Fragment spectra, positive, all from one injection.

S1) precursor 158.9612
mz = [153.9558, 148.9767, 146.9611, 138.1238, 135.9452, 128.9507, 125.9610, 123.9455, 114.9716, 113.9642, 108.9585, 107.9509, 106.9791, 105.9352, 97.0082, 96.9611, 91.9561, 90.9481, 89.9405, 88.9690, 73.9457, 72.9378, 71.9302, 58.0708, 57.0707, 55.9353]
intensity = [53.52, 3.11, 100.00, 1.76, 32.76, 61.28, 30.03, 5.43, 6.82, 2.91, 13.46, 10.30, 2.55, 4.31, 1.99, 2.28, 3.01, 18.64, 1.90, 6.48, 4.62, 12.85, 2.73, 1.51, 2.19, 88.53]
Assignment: Likely inorganic or metal-containing ion. RT = 1135 s

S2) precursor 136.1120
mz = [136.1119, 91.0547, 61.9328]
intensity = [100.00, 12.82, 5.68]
ion = ["precursor", "C7H7+", ""]
Assignment: The ion is C9H14N+. This scan alone may not settle the call. RT = 1135 s

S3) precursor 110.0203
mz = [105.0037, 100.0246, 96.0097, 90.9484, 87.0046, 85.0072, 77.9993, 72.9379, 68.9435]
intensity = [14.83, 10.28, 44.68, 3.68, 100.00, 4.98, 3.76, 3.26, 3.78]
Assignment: Likely magnesium adduct ion: MgC2H4N3O+. RT = 1137 s

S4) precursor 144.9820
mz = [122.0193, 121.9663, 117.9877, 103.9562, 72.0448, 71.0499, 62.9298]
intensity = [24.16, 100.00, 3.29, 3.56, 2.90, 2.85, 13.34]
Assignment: Likely inorganic or metal-containing ion. RT = 1143 s

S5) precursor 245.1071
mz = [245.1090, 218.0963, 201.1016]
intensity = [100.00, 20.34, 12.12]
ion = ["precursor", "C16H12N+", ""]
Assignment: C17H13N2+; most likely C17H12N2 as [M+H]+. No structure assigned. This scan alone may not settle the call. RT = 1144 s.
Possible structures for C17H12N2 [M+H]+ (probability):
  4-methylnaphtho[2,3-h]quinazoline, Cc1ncnc2c1ccc1cc3ccccc3cc12: 0.06
  2-phenyl-2-quinolin-2-ylacetonitrile, N#CC(c1ccccc1)c1ccc2ccccc2n1: 0.04
  other: 0.90

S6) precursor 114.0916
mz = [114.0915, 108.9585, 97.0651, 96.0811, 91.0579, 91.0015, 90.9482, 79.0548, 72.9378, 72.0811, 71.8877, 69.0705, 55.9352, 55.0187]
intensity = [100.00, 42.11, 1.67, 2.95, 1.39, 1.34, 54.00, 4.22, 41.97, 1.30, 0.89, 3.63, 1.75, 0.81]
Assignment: Tentative composition C6H12NO+. Some main peaks are unassigned, so the spectrum may be mixed. RT = 1145 s

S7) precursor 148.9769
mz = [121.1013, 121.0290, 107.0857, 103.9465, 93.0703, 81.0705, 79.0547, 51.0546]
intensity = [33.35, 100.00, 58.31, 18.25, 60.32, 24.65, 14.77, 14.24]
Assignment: Formula: undetermined. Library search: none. RT = 1151 s

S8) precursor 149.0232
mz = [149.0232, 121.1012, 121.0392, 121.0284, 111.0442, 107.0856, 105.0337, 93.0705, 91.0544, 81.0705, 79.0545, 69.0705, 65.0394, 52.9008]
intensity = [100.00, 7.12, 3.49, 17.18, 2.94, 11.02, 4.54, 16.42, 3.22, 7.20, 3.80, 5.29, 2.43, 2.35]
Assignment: The ion is C8H5O3+. RT = 1151 s

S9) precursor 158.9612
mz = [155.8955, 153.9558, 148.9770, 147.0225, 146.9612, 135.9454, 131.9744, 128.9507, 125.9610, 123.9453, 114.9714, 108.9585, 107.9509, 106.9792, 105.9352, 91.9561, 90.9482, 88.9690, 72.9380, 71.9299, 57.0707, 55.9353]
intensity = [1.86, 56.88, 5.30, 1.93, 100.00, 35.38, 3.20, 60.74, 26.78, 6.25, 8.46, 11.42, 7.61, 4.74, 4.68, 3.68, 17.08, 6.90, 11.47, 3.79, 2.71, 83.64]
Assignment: Likely inorganic or metal-containing ion. RT = 1158 s

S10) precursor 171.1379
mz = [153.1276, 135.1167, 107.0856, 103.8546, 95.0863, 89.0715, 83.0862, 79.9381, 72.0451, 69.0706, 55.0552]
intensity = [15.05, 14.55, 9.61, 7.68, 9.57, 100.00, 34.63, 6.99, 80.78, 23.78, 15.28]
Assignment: C10H19O2+; most likely C10H18O2 as [M+H]+. No structure assigned. RT = 1160 s

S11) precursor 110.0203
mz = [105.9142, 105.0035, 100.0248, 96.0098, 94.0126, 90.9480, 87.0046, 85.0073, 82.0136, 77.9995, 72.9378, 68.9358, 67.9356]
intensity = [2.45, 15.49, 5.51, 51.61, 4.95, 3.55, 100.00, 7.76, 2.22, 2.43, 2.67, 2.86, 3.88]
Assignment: Likely magnesium adduct ion: MgC2H4N3O+. RT = 1160 s

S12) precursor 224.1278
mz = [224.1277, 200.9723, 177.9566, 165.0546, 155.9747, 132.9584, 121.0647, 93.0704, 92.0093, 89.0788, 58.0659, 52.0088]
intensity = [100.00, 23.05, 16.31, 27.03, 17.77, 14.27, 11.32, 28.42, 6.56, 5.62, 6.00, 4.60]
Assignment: Tentative composition C12H18NO3+. RT = 1164 s

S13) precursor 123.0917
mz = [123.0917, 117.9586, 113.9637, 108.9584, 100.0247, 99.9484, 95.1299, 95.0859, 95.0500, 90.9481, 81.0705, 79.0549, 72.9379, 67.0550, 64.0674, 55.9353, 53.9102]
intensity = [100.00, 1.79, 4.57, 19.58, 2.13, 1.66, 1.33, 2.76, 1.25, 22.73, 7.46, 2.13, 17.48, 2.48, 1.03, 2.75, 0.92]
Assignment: Tentative composition C7H11N2+. This spectrum alone may not be enough to confirm it. RT = 1165 s

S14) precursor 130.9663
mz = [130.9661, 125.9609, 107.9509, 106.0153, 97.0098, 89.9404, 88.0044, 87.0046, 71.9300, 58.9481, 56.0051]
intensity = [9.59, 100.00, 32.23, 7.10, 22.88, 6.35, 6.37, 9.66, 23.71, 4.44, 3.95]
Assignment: Likely inorganic or metal-containing ion. RT = 1165 s

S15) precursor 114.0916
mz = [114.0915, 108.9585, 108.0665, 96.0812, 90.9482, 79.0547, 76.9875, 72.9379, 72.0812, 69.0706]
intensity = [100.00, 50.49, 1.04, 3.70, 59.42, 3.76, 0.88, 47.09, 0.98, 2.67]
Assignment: Tentative composition C6H12NO+. Some main peaks are unassigned, so the spectrum may be mixed. RT = 1168 s

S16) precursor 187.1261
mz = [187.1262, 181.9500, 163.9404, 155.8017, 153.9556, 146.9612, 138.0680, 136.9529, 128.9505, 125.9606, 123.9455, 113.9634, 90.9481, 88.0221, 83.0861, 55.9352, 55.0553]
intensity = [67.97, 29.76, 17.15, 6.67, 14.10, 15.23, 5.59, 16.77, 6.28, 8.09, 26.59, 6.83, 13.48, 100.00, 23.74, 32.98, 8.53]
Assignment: The ion is C9H19N2S+. This scan alone may not settle the call. RT = 1170 s

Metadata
MS platform: Q Exactive
Sample: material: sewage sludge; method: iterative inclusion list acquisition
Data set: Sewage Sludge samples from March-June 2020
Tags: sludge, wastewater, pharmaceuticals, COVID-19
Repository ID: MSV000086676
